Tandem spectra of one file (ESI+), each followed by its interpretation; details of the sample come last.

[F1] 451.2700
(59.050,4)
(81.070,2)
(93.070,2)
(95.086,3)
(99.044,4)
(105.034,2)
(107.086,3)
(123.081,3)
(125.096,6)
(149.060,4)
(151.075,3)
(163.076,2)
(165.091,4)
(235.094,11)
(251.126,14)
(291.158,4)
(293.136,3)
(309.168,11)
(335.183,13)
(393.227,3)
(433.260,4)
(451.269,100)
Ion formula probably C21H40NO9+. The selected precursor is its M+1 isotope peak. Retention 179 s.

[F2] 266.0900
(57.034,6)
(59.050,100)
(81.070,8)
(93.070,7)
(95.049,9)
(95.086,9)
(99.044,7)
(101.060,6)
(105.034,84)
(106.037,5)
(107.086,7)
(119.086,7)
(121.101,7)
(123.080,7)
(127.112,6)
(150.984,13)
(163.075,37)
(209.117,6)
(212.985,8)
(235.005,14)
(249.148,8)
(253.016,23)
Low-mass fragments fit 119.086 C9H11+, 107.086 C8H11+, 95.086 C7H11+, 93.070 C7H9+, 81.070 C6H9+, 59.050 C3H7O+, 57.034 C3H5O+. Retention 181 s.

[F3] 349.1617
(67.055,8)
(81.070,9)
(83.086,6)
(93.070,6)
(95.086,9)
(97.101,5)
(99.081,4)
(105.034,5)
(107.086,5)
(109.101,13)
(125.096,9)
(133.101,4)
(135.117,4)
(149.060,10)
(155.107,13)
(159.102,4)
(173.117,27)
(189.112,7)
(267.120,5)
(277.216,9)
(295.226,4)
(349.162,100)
Ion formula probably C17H26NaO6+. Retention 181 s.
Structure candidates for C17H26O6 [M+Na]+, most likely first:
2-[2-[2-(2-ethoxyethoxy)ethoxy]ethoxy]ethyl benzoate, CCOCCOCCOCCOCCOC(=O)c1ccccc1, p=49%
not listed, p=51%
Peak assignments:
67.055 C5H7+
81.070 C6H9+
83.086 C6H11+
93.070 C7H9+
95.086 C7H11+
97.101 C7H13+
99.081 C6H11O+
105.034 C7H5O+
107.086 C8H11+
109.101 C8H13+
125.096 C8H13O+
133.101 C10H13+
135.117 C10H15+
149.060 C9H9O2+
155.107 C9H15O2+
159.102 C8H15O3+
173.117 C9H17O3+
189.112 C9H17O4+
267.120 C12H20NaO5+ loss of C5H6O
349.162 C17H26NaO6+ (precursor)

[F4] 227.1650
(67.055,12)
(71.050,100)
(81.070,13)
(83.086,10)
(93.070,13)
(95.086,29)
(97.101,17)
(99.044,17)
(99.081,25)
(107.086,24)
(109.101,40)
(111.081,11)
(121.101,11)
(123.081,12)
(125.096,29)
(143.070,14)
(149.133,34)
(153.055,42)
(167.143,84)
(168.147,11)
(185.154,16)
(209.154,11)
Likely formula C13H22O3 ([M+H]+, ion C13H23O3+). Retention 182 s.
Peak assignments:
67.055 C5H7+
71.050 C4H7O+
81.070 C6H9+
83.086 C6H11+
93.070 C7H9+
95.086 C7H11+
97.101 C7H13+
99.044 C5H7O2+
99.081 C6H11O+
107.086 C8H11+
109.101 C8H13+
111.081 C7H11O+
121.101 C9H13+
123.081 C8H11O+
125.096 C8H13O+
143.070 C7H11O3+ loss of C6H12
149.133 C11H17+ loss of C2H6O3
167.143 C11H19O+ loss of C2H4O2
185.154 C11H21O2+ loss of C2H2O
209.154 C13H21O2+ loss of H2O

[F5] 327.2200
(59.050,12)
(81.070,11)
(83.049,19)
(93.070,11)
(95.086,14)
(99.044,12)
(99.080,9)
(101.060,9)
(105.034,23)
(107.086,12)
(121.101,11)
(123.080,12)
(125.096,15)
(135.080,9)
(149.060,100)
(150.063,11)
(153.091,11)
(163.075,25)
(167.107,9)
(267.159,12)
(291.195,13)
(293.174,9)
Low-mass fragments fit 121.101 C9H13+, 107.086 C8H11+, 95.086 C7H11+, 93.070 C7H9+, 81.070 C6H9+, 59.050 C3H7O+. Retention 182 s.

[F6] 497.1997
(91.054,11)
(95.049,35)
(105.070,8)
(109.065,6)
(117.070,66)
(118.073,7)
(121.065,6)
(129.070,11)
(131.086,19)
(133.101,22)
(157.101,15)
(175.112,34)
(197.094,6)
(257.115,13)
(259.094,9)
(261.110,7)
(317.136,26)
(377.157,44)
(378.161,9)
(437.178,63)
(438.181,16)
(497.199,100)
Likely formula C22H34O11 ([M+Na]+, ion C22H34NaO11+). Retention 182 s.
Peak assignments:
91.054 C7H7+
95.049 C6H7O+
105.070 C8H9+
109.065 C7H9O+
117.070 C9H9+
121.065 C8H9O+
129.070 C10H9+
131.086 C10H11+
133.101 C10H13+
157.101 C12H13+
175.112 C12H15O+
197.094 C12H14NaO+
257.115 C14H18NaO3+
259.094 C13H16NaO4+
261.110 C13H18NaO4+
317.136 C16H22NaO5+
437.178 C20H30NaO9+ loss of C2H4O2
497.199 C22H34NaO11+ (precursor)

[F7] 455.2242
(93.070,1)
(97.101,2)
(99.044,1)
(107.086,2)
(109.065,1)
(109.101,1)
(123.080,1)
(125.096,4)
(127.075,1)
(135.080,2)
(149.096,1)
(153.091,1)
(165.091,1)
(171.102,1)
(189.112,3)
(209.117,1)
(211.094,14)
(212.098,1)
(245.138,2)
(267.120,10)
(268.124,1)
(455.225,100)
Ion formula probably C21H36NaO9+. Retention 184 s.
Peak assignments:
93.070 C7H9+
97.101 C7H13+
99.044 C5H7O2+
107.086 C8H11+
109.065 C7H9O+
109.101 C8H13+
123.080 C8H11O+
125.096 C8H13O+
127.075 C7H11O2+
135.080 C9H11O+
149.096 C10H13O+
153.091 C9H13O2+
165.091 C10H13O2+
171.102 C9H15O3+
189.112 C9H17O4+
209.117 C12H17O3+
211.094 C9H16NaO4+
267.120 C12H20NaO5+
455.225 C21H36NaO9+ (precursor)

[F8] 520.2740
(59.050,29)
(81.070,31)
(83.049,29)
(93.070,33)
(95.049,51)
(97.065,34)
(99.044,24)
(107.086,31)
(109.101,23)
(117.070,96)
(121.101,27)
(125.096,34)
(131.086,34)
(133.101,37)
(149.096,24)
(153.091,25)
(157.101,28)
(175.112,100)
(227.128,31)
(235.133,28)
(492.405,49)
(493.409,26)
Ion formula probably C24H42NO11+. The call may need more than this one scan. Retention 184 s.
Peak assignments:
59.050 C3H7O+
81.070 C6H9+
83.049 C5H7O+
93.070 C7H9+
95.049 C6H7O+
97.065 C6H9O+
99.044 C5H7O2+
107.086 C8H11+
109.101 C8H13+
117.070 C9H9+
121.101 C9H13+
125.096 C8H13O+
131.086 C10H11+
133.101 C10H13+
149.096 C10H13O+
153.091 C9H13O2+
157.101 C12H13+
175.112 C12H15O+
227.128 C12H19O4+
235.133 C14H19O3+

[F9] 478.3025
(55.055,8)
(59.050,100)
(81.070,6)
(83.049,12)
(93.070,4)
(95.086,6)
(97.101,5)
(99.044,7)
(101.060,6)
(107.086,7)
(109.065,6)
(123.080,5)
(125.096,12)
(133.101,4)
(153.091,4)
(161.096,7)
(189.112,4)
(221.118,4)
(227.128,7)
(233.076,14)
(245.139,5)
Likely formula C23H40O9 ([M+NH4]+, ion C23H44NO9+). Retention 184 s.
Peak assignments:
55.055 C4H7+
59.050 C3H7O+
81.070 C6H9+
83.049 C5H7O+
93.070 C7H9+
95.086 C7H11+
97.101 C7H13+
99.044 C5H7O2+
101.060 C5H9O2+
107.086 C8H11+
109.065 C7H9O+
123.080 C8H11O+
125.096 C8H13O+
133.101 C10H13+
153.091 C9H13O2+
161.096 C11H13O+
189.112 C9H17O4+
221.118 C13H17O3+
227.128 C12H19O4+
245.139 C12H21O5+

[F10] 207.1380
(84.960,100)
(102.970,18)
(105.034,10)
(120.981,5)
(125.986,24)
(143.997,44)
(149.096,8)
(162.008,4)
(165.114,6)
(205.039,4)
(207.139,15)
Ion formula C13H19O2+; adduct and structure open. This scan alone may not settle the call. Much of the strong signal is not assigned to this ion. Retention 185 s.

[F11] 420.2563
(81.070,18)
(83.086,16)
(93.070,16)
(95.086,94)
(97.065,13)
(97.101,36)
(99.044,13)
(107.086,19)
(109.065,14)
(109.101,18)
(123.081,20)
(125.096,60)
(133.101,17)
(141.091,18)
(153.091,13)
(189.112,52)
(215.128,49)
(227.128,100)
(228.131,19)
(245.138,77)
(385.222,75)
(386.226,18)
Ion formula probably C20H38NO8+. Retention 185 s.
Peak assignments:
81.070 C6H9+
83.086 C6H11+
93.070 C7H9+
95.086 C7H11+
97.065 C6H9O+
97.101 C7H13+
99.044 C5H7O2+
107.086 C8H11+
109.065 C7H9O+
109.101 C8H13+
123.081 C8H11O+
125.096 C8H13O+
133.101 C10H13+
141.091 C8H13O2+
153.091 C9H13O2+
189.112 C9H17O4+
215.128 C11H19O4+
227.128 C12H19O4+
245.138 C12H21O5+
385.222 C20H33O7+ loss of H2O + NH3

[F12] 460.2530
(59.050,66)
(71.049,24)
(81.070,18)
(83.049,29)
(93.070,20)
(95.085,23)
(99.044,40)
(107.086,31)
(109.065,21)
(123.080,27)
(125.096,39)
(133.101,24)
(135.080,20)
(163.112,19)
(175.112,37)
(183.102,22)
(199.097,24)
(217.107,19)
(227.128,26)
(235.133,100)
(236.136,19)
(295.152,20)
Ion formula probably C22H38NO9+. Retention 185 s.
Peak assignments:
59.050 C3H7O+
71.049 C4H7O+
81.070 C6H9+
83.049 C5H7O+
93.070 C7H9+
95.085 C7H11+
99.044 C5H7O2+
107.086 C8H11+
109.065 C7H9O+
123.080 C8H11O+
125.096 C8H13O+
133.101 C10H13+
135.080 C9H11O+
163.112 C11H15O+
175.112 C12H15O+
183.102 C10H15O3+
199.097 C10H15O4+
217.107 C10H17O5+
227.128 C12H19O4+
235.133 C14H19O3+
295.152 C16H23O5+

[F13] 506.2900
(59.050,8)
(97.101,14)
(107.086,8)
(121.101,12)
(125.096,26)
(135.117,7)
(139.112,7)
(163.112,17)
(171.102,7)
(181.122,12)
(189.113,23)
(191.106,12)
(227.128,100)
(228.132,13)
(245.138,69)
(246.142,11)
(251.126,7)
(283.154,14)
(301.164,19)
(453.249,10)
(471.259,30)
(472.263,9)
Low-mass fragments fit 135.117 C10H15+, 121.101 C9H13+, 107.086 C8H11+, 97.101 C7H13+, 59.050 C3H7O+. Retention 186 s.

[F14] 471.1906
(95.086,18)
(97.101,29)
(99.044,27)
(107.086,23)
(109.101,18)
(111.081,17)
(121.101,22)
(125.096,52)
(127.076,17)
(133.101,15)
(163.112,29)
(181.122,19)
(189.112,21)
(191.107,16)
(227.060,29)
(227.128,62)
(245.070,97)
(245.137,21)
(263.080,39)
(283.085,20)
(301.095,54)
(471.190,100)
Low-mass fragments fit 133.101 C10H13+, 121.101 C9H13+, 109.101 C8H13+, 107.086 C8H11+, 97.101 C7H13+, 95.086 C7H11+. Retention 187 s.

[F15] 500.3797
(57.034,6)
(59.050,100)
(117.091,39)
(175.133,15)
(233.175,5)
[M+NH4]+ of C24H50O9, probably PPG (8), CC(O)COC(C)COC(C)COC(C)COC(C)COC(C)COC(C)COC(C)CO. Class: Organooxygen compounds. Retention 187 s.
Structure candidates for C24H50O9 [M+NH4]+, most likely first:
PPG (8), CC(O)COC(C)COC(C)COC(C)COC(C)COC(C)COC(C)COC(C)CO, p=72%
CC(O)COC(C)COC(C)COC(C)COCC(C)OCC(C)OCC(C)OCC(C)O, p=6%
not listed, p=22%
Peak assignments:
57.034 C3H5O+
59.050 C3H7O+
117.091 C6H13O2+
175.133 C9H19O3+
233.175 C12H25O4+

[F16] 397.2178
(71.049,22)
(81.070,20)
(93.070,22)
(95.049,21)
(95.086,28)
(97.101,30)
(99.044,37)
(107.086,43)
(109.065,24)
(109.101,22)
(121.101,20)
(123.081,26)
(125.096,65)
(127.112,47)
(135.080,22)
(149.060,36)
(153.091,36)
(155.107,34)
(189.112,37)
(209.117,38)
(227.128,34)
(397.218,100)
Ion formula probably C19H34NaO7+. This ion alone may not settle the call. Retention 187 s.
Peak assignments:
71.049 C4H7O+
81.070 C6H9+
93.070 C7H9+
95.049 C6H7O+
95.086 C7H11+
97.101 C7H13+
99.044 C5H7O2+
107.086 C8H11+
109.065 C7H9O+
109.101 C8H13+
121.101 C9H13+
123.081 C8H11O+
125.096 C8H13O+
127.112 C8H15O+
135.080 C9H11O+
149.060 C9H9O2+
153.091 C9H13O2+
155.107 C9H15O2+
189.112 C9H17O4+
209.117 C12H17O3+
227.128 C12H19O4+
397.218 C19H34NaO7+ (precursor)

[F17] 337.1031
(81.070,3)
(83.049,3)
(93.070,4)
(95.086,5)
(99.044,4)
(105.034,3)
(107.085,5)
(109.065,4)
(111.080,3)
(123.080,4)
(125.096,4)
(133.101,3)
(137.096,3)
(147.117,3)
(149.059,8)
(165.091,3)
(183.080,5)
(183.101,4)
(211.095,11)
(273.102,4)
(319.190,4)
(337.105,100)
Ion formula probably C18H18NaO5+. Retention 187 s.
Peak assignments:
81.070 C6H9+
83.049 C5H7O+
93.070 C7H9+
95.086 C7H11+
99.044 C5H7O2+
105.034 C7H5O+
107.085 C8H11+
109.065 C7H9O+
111.080 C7H11O+
123.080 C8H11O+
125.096 C8H13O+
133.101 C10H13+
137.096 C9H13O+
147.117 C11H15+
149.059 C9H9O2+
165.091 C10H13O2+
183.080 C13H11O+
183.101 C10H15O3+
337.105 C18H18NaO5+ (precursor)

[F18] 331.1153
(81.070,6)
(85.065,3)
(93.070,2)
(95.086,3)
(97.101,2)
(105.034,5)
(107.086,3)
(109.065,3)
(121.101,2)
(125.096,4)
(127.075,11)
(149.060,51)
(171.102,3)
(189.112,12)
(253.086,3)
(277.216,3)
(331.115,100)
Ion formula probably C18H19O6+. This scan alone may not settle the call. Retention 188 s.
Peak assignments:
81.070 C6H9+
85.065 C5H9O+
93.070 C7H9+
95.086 C7H11+
97.101 C7H13+
105.034 C7H5O+
107.086 C8H11+
109.065 C7H9O+
121.101 C9H13+
125.096 C8H13O+
127.075 C7H11O2+
149.060 C9H9O2+
253.086 C16H13O3+ loss of C2H6O3
331.115 C18H19O6+ (precursor)

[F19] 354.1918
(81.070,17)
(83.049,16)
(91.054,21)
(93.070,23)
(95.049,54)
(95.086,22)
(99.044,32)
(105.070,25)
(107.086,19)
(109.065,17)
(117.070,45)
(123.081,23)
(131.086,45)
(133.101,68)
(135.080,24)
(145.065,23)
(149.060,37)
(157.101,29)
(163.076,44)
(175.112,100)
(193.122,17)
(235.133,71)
Ion formula C18H28NO6+; adduct and structure open. This scan alone may not settle the call. Retention 188 s.
Peak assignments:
81.070 C6H9+
83.049 C5H7O+
91.054 C7H7+
93.070 C7H9+
95.049 C6H7O+
95.086 C7H11+
99.044 C5H7O2+
105.070 C8H9+
107.086 C8H11+
109.065 C7H9O+
117.070 C9H9+
123.081 C8H11O+
131.086 C10H11+
133.101 C10H13+
135.080 C9H11O+
145.065 C10H9O+
149.060 C9H9O2+
157.101 C12H13+
163.076 C10H11O2+
175.112 C12H15O+
193.122 C12H17O2+
235.133 C14H19O3+

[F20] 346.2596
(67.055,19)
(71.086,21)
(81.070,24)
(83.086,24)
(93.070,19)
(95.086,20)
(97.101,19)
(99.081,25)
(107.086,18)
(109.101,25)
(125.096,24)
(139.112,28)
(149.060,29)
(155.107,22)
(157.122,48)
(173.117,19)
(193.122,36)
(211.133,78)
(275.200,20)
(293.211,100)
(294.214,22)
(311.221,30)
Ion formula probably C18H36NO5+. Retention 188 s.
Peak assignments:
67.055 C5H7+
71.086 C5H11+
81.070 C6H9+
83.086 C6H11+
93.070 C7H9+
95.086 C7H11+
97.101 C7H13+
99.081 C6H11O+
107.086 C8H11+
109.101 C8H13+
125.096 C8H13O+
139.112 C9H15O+
149.060 C9H9O2+
155.107 C9H15O2+
157.122 C9H17O2+
173.117 C9H17O3+
275.200 C18H27O2+ loss of H9NO3
293.211 C18H29O3+ loss of 2 H2O + NH3
311.221 C18H31O4+ loss of H2O + NH3

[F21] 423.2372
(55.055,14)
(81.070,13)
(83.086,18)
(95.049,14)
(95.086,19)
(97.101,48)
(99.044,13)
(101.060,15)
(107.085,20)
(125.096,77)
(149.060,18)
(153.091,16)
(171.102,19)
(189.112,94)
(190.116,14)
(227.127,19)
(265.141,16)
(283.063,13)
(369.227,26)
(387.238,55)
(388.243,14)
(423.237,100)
Ion formula probably C21H36NaO7+. Retention 189 s.
Structure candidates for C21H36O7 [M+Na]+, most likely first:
CCC(CC1CCC(C(C)C(=O)OC)O1)OC(=O)C(C)C1CCC(CCO)O1 (in silico), p=5%
Bonactin, CCC(O)CC1CCC(C(C)C(=O)OC(C)CC2CCC(C(C)C(=O)O)O2)O1, p=5%
not listed, p=90%
Peak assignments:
55.055 C4H7+
81.070 C6H9+
83.086 C6H11+
95.049 C6H7O+
95.086 C7H11+
97.101 C7H13+
99.044 C5H7O2+
101.060 C5H9O2+
107.085 C8H11+
125.096 C8H13O+
149.060 C9H9O2+
153.091 C9H13O2+
171.102 C9H15O3+
189.112 C9H17O4+
227.127 C12H19O4+
265.141 C13H22NaO4+
423.237 C21H36NaO7+ (precursor)

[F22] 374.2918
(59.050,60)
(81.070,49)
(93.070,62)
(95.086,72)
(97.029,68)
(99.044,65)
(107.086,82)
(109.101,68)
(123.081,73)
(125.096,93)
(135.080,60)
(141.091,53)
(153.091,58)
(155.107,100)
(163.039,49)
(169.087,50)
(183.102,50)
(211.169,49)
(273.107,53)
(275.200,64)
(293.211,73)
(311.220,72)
Ion formula probably C20H40NO5+. Retention 189 s.
Peak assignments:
59.050 C3H7O+
81.070 C6H9+
93.070 C7H9+
95.086 C7H11+
97.029 C5H5O2+
99.044 C5H7O2+
107.086 C8H11+
109.101 C8H13+
123.081 C8H11O+
125.096 C8H13O+
135.080 C9H11O+
141.091 C8H13O2+
153.091 C9H13O2+
155.107 C9H15O2+
169.087 C9H13O3+
183.102 C10H15O3+
211.169 C13H23O2+
275.200 C18H27O2+ loss of C2H13NO3
293.211 C18H29O3+ loss of C2H11NO2
311.220 C18H31O4+ loss of C2H9NO

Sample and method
Organism or sample type: Homo sapiens
Instrument: Q Exactive
Extract: ethanol-water (9:1)
Method: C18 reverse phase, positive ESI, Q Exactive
Time: day 7
Material: arm skin swab
